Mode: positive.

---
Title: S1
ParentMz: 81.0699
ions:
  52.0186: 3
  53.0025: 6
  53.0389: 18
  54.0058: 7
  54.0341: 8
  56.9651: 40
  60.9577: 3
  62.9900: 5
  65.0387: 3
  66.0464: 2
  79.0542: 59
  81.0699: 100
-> Tentative composition C6H9+. The call may need more than this one scan. tR 7.8 min.

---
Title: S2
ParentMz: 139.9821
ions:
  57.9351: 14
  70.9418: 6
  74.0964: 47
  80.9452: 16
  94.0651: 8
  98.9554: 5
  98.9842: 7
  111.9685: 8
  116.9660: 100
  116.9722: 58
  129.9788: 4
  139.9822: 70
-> Reads as inorganic or metal-containing ion. Confidence 0.80. tR 7.8 min.

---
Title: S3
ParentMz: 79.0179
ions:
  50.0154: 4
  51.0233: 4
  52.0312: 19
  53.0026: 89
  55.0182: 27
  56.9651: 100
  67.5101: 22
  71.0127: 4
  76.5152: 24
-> The ion is C5H3O+. May be an in-source fragment. tR 7.8 min.

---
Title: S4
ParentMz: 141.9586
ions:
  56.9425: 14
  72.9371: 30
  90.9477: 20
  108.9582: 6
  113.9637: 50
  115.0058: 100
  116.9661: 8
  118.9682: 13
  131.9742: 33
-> Reads as inorganic or metal-containing ion. Confidence 0.80. tR 7.8 min.

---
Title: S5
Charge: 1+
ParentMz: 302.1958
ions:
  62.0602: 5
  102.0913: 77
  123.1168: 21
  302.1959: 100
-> Tentatively CC1(C)CC(OC(=O)CCC(=O)O)CC(C)(C)N1CCO (C15H27NO5, [M+H]+). Confidence 0.65. tR 7.8 min.
Structure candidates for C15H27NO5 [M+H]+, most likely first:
CC1(C)CC(OC(=O)CCC(=O)O)CC(C)(C)N1CCO, p=65%
CC1(C)CC(O)CC(C)(C)N1CCOC(=O)CCC(=O)O, p=5%
CCON1C(C)(C)CC(OC(=O)CCC(=O)O)CC1(C)C, p=4%
CC(O)N1C(C)(C)CC(OC(=O)CCC(=O)O)CC1(C)C, p=3%
other, p=23%
Peaks:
62.0602 C2H8NO+
102.0913 C5H12NO+
123.1168 C9H15+
302.1959 precursor

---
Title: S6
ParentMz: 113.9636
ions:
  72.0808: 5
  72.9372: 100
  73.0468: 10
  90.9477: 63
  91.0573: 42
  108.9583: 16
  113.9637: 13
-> Reads as iron adduct ion (FeC2H4NO+). Confidence 0.97. tR 7.8 min.

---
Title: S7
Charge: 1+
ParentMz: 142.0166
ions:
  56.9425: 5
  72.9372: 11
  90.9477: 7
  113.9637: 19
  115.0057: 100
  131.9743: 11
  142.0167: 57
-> Tentative composition C5H5ClN3+. Confidence 0.60. tR 7.8 min.
Structure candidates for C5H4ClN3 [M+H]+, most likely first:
2-(4-chloropyrazol-1-yl)acetonitrile, N#CCn1cc(Cl)cn1, p=13%
N#CCc1[nH]cnc1Cl (in silico), p=6%
other, p=81%
Peaks:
115.0057 C4H4ClN2+
142.0167 precursor

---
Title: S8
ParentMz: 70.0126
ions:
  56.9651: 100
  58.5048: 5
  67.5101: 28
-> Reads as inorganic or metal-containing ion. This scan alone may not settle the call. Confidence 0.78. tR 7.8 min.

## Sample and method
Source: Homo sapiens
Preparation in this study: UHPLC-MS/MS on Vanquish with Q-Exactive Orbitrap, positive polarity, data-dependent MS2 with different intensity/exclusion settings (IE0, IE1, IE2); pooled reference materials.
Sample: method: LC-MS/MS positive, data-dependent MS2 setting IE0; material: plasma
Project: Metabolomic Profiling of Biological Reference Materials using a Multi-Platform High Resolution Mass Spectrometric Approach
